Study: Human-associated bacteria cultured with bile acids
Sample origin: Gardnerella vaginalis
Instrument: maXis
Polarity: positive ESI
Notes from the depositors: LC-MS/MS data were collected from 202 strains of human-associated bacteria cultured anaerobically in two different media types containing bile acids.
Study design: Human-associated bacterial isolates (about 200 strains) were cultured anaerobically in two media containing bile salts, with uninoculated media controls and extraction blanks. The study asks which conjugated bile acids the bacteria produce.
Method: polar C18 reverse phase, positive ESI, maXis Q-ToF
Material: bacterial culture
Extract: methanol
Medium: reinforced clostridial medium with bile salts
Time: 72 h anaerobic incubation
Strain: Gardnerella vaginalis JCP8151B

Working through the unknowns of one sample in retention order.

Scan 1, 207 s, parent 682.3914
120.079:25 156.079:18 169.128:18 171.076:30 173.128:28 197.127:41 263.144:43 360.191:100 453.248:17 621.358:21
Small ions: 171.076 C7H11N2O3+. No formula scored well. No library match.

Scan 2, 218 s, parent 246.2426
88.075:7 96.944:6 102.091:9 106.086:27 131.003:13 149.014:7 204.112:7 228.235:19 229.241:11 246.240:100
Small ions: 106.086 C4H12NO2+, 88.075 C4H10NO+. No formula scored well. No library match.

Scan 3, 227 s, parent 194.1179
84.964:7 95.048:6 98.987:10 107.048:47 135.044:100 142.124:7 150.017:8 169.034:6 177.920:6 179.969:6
The ion is C11H16NO2+. This scan alone may not settle the call.
Assigned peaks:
  95.048 = C6H7O+ loss of C5H9NO
  135.044 = C8H7O2+ loss of C3H9N
Chance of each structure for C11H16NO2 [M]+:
  (4-carboxyphenyl)methyl-trimethylazanium, C[N+](C)(C)Cc1ccc(C(=O)O)cc1 (24%)
  something else (76%)

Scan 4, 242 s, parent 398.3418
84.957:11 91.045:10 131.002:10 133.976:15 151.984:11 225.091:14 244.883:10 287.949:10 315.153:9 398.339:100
Ion formula probably C27H44NO+.

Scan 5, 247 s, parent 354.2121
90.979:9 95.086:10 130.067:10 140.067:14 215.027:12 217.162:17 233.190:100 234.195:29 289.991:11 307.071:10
Ion formula probably C19H32NO3S+. This scan alone may not settle the call.
Assigned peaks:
  95.086 = C7H11+
  217.162 = C12H25OS+
  233.190 = C16H25O+

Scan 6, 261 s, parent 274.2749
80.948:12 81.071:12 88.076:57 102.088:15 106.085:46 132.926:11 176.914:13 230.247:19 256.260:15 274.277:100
Candidate ion formulas, none certain: C16H36NO2+ (31% of fragment height). Top candidate: [M+H]+ of C16H35NO2. Under C16H36NO2+: main product ions: 230.247 C14H32NO+, 106.085 C4H12NO2+, 88.076 C4H10NO+, 81.071 C6H9+. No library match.

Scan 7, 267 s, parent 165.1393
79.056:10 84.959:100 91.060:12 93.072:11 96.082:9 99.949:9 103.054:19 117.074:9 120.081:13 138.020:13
Mass differences fit C2H7N to 120.081. Small ions: 120.081 C8H10N+. No formula scored well. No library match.

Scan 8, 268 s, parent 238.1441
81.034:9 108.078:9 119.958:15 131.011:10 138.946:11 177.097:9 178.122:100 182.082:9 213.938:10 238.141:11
Ion formula probably C13H20NO3+.
Assigned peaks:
  81.034 = C5H5O+
  178.122 = C11H16NO+ loss of C2H4O2
  182.082 = C9H12NO3+ loss of C4H8
